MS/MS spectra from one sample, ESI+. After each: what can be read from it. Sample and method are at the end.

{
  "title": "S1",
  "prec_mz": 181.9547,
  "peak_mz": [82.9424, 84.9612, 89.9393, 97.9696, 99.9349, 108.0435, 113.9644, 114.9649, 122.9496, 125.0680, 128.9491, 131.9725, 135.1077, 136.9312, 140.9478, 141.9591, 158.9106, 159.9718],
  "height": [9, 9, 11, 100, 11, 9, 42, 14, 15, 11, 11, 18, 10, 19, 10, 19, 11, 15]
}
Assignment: Reads as inorganic or metal-containing ion. Retention 63 s.

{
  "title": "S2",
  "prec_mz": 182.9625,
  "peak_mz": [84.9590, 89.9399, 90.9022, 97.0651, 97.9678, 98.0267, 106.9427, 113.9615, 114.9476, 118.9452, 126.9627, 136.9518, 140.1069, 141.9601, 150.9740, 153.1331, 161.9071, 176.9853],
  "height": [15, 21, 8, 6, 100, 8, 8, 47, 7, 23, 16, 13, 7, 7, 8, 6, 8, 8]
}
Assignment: Reads as inorganic or metal-containing ion. Retention 60 s.

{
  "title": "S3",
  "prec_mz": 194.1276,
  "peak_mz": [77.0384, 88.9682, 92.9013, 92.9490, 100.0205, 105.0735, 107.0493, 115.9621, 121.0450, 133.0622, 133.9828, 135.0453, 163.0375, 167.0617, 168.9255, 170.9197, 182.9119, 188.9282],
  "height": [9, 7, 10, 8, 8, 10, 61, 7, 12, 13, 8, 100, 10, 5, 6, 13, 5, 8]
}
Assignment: Tentative composition C10H16N3O+. This spectrum alone may not be enough to confirm it. Much of the strong signal is not assigned to this ion. Retention 211 s.

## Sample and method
Instrument: maXis
Method: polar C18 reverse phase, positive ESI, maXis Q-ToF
Run type: blank
Project: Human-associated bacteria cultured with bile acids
